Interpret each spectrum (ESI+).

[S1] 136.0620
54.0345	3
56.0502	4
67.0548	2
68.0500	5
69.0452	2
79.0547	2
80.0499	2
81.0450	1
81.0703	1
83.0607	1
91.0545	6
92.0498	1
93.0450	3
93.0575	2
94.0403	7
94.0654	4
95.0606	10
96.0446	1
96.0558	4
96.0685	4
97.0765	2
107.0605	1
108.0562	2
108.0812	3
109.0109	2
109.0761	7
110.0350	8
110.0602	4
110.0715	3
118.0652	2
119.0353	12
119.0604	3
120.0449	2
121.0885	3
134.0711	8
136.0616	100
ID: Neutral losses: NH3 to 119.0353. Ion formula C5H6N5+; adduct and structure open. Retention time: 4.1 min.

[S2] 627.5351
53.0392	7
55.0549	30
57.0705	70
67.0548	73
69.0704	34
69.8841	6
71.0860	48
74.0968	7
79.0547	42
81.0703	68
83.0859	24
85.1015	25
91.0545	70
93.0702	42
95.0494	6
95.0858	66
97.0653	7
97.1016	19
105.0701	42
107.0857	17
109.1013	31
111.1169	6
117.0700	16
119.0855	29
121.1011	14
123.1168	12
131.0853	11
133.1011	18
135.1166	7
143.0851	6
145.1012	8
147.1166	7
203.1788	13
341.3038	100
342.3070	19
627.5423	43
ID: Ion formula probably C41H71O4+. Estimated probability 0.51. Retention time: 4.1 min.

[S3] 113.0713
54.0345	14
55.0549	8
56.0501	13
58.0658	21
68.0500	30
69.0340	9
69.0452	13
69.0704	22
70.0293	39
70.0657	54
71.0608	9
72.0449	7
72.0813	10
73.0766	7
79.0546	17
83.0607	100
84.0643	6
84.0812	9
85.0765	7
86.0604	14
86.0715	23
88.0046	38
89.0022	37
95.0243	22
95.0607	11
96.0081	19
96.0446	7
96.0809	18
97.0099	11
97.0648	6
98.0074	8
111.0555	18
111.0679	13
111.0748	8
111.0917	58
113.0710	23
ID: Neutral losses: HCN to 86.0604, CH2O to 83.0607, HNCO to 70.0657, CH3NO to 68.0500. Likely formula C5H8N2O ([M+H]+, ion C5H9N2O+). Estimated probability 0.70. Retention time: 4.1 min.
Possible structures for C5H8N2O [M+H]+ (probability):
2H-pyrimidin-1-ylmethanol, OCN1C=CC=NC1, p=0.05
3-(2-oxoethylamino)propanenitrile, N#CCCNCC=O, p=0.05
not listed, p=0.90

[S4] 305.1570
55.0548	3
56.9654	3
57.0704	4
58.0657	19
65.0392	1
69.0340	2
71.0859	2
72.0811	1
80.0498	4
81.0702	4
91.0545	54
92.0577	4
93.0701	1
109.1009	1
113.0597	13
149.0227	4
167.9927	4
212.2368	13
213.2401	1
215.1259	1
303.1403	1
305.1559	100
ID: Small ions: 113.0597 C6H9O2+, 91.0545 C7H7+, 81.0702 C6H9+, 80.0498 C5H6N+, 58.0657 C3H8N+, 57.0704 C4H9+, 55.0548 C4H7+. No confident formula. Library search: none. Retention time: 4.1 min.

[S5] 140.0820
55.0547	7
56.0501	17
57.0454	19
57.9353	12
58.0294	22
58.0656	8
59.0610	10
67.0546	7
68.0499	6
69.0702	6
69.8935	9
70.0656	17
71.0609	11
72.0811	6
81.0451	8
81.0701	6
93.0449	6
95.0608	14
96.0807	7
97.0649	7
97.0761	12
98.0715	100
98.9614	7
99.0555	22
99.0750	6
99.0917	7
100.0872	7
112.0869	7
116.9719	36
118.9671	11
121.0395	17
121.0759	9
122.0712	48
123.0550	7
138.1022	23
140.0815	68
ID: Neutral losses: H2O to 122.0712, C2H2O to 98.0715, HNCO to 97.0761, CH3NO to 95.0608. Likely formula C6H9N3O ([M+H]+, ion C6H10N3O+). Estimated probability 0.84. Retention time: 4.1 min.

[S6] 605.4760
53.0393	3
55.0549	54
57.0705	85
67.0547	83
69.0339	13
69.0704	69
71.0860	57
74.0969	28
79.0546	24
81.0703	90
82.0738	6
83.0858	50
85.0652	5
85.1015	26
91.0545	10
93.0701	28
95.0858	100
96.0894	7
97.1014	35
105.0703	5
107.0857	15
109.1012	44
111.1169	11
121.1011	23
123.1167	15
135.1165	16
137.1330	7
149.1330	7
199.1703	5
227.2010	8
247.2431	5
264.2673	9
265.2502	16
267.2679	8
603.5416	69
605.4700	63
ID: Ion formula probably C37H65O6+. Retention time: 4.1 min.

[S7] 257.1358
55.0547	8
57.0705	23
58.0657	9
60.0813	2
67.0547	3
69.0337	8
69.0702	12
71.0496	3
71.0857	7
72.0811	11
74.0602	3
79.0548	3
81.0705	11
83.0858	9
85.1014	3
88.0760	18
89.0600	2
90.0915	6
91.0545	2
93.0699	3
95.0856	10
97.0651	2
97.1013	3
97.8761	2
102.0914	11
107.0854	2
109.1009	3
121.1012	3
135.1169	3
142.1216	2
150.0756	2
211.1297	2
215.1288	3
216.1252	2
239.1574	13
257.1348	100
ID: Neutral losses: CH2O2 to 211.1297. Small ions: 102.0914 C5H12NO+, 95.0856 C7H11+, 88.0760 C4H10NO+, 83.0858 C6H11+, 81.0705 C6H9+, 72.0811 C4H10N+, 69.0702 C5H9+, 57.0705 C4H9+. No confident formula. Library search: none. Retention time: 4.1 min.

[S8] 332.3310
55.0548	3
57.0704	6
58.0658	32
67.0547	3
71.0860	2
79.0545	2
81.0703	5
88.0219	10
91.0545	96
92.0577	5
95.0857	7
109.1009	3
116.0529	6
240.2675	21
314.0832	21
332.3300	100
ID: [M]+ of C23H42N; probably Benzyl-dimethyl-tetradecylammonium, CCCCCCCCCCCCCC[N+](C)(C)Cc1ccccc1 or a near isomer. Likely class: Benzene and substituted derivatives. Estimated probability 0.77. Retention time: 4.2 min.
Possible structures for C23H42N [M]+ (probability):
Benzyl-dimethyl-tetradecylammonium, CCCCCCCCCCCCCC[N+](C)(C)Cc1ccccc1, p=0.77
not listed, p=0.23

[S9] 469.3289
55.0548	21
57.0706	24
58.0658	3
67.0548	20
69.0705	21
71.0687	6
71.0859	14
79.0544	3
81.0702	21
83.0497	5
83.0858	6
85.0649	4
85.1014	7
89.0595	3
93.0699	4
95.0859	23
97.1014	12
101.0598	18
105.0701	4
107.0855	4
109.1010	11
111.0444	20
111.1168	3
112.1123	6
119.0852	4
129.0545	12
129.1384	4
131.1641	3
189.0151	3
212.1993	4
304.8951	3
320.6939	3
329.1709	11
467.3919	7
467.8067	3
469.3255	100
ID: Small ions: 111.0444 C6H7O2+, 101.0598 C5H9O2+, 95.0859 C7H11+, 81.0702 C6H9+, 69.0705 C5H9+, 67.0548 C5H7+, 57.0706 C4H9+, 55.0548 C4H7+. Formula candidates: C25H45N2O6+ (score 0.10, explains 93%). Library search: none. Retention time: 4.2 min.

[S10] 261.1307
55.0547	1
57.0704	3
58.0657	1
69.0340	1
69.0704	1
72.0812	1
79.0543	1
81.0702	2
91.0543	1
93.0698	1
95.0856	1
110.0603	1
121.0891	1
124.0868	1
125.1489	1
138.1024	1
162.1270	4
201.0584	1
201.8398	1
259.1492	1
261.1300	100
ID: Small ions: 138.1024 C7H12N3+, 95.0856 C7H11+, 91.0543 C7H7+, 81.0702 C6H9+, 69.0704 C5H9+, 69.0340 C4H5O+, 58.0657 C3H8N+, 57.0704 C4H9+. No confident formula. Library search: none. Retention time: 4.2 min.

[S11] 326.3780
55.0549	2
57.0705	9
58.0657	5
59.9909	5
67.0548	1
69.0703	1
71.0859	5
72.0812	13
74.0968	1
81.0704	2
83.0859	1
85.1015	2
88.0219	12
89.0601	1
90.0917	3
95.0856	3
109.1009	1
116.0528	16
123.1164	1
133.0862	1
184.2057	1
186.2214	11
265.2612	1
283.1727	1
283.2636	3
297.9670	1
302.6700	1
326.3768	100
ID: Ion formula C22H48N+; adduct and structure open. Likely class: Organonitrogen compounds. Estimated probability 0.90. Retention time: 4.2 min.

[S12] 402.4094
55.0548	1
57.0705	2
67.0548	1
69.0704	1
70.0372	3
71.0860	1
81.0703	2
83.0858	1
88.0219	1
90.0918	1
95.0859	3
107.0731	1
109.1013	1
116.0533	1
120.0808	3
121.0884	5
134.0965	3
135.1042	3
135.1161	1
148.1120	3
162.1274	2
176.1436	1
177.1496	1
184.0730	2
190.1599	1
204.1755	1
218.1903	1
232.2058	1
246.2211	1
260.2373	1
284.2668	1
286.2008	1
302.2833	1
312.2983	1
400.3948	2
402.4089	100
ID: Formula candidates: C28H52N+ (score 0.77, explains 85%). Assuming C28H52N+: fragment formulas: 148.1120 C10H14N+, 134.0965 C9H12N+, 120.0808 C8H10N+, 95.0859 C7H11+, 81.0703 C6H9+, 57.0705 C4H9+. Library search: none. Retention time: 4.2 min.

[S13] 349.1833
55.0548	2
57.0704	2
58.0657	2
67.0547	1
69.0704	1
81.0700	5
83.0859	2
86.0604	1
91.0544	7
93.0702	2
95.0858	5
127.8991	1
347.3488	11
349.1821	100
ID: Small ions: 95.0858 C7H11+, 93.0702 C7H9+, 91.0544 C7H7+, 83.0859 C6H11+, 81.0700 C6H9+, 58.0657 C3H8N+, 57.0704 C4H9+, 55.0548 C4H7+. No confident formula. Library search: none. Retention time: 4.2 min.

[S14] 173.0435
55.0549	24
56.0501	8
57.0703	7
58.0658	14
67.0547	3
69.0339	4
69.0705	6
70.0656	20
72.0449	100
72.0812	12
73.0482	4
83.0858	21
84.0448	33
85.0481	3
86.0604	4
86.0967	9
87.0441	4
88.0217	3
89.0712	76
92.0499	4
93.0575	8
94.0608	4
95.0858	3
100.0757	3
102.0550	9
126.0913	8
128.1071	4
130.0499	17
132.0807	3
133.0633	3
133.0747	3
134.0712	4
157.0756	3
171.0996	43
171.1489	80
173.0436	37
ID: Ion formula probably C6H6N4NaO+. This ion alone may not settle the call. Much of the strong signal is not assigned to this ion. Retention time: 4.2 min.

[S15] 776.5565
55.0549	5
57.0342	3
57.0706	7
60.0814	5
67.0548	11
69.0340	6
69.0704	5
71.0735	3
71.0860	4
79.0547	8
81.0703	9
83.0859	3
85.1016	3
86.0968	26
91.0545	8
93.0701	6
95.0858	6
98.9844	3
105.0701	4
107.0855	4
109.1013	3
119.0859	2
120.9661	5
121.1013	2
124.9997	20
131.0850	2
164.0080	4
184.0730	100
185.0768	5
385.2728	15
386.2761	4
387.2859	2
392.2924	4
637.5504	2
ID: Ion formula probably C45H79NO7P+. Likely class: Glycerophospholipids. Estimated probability 0.85. Retention time: 4.2 min.

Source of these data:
Mass spectrometer: Q Exactive Plus
Method: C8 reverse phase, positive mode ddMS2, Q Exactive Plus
Run type: standard
Title: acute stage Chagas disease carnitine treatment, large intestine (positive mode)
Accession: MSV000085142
